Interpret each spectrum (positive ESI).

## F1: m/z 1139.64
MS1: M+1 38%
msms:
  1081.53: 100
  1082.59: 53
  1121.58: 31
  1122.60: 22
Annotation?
Best ion formula, uncertain: C60H92KN8O11+. This ion alone may not settle the call. Observed at 3.3 min. Collision energy 35.

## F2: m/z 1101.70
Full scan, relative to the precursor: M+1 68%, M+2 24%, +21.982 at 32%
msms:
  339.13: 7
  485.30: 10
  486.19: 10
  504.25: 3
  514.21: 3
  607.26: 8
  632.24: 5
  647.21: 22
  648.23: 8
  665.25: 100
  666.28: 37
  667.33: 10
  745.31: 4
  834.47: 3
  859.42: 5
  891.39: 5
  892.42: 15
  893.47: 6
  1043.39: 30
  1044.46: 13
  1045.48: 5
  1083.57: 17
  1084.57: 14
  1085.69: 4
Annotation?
[M+H]+ of C60H92N8O11; a weak lead is Aureobasidin A, CCC(C)C1NC(=O)C2CCCN2C(=O)C(Cc2ccccc2)N(C)C(=O)C(Cc2ccccc2)NC(=O)C(C(C)C)N(C)C(=O)C(C(C)CC)OC(=O)C(C(C)(C)O)N(C)C(=O)C(CC(C)C)NC(=O)C(C(C)C)N(C)C1=O or something close to it. This scan alone may not settle the call. (p = 0.52). Observed at 0.7 min. Collision energy 35.
Ranked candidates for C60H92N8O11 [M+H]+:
Aureobasidin A, CCC(C)C1NC(=O)C2CCCN2C(=O)C(Cc2ccccc2)N(C)C(=O)C(Cc2ccccc2)NC(=O)C(C(C)C)N(C)C(=O)C(C(C)CC)OC(=O)C(C(C)(C)O)N(C)C(=O)C(CC(C)C)NC(=O)C(C(C)C)N(C)C1=O: 0.52
CCC(C)C1OC(=O)C(C(C)(C)O)N(C)C(=O)C(CC(C)C)NC(=O)C(C(C)C)N(C)C(=O)C(CC(C)C)NC(=O)C2CCCN2C(=O)C(Cc2ccccc2)N(C)C(=O)C(Cc2ccccc2)NC(=O)C(C(C)C)N(C)C1=O: 0.04
something else: 0.44

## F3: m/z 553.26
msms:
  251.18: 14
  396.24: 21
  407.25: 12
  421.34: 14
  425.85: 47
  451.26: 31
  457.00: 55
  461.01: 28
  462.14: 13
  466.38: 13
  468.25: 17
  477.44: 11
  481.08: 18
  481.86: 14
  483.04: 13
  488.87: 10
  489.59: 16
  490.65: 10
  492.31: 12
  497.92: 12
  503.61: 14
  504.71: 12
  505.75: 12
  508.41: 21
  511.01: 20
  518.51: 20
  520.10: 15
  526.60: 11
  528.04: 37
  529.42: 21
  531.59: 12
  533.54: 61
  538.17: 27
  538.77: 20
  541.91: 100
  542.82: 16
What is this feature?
Likely multiply charged ion. This ion alone may not settle the call. (p = 0.90) The spectrum may be mixed. Observed at 4.0 min. Collision energy 35.

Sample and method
MS platform: LTQ-FT (Thermo Fisher Scientific)
Sample metadata: a blank or control run
Study: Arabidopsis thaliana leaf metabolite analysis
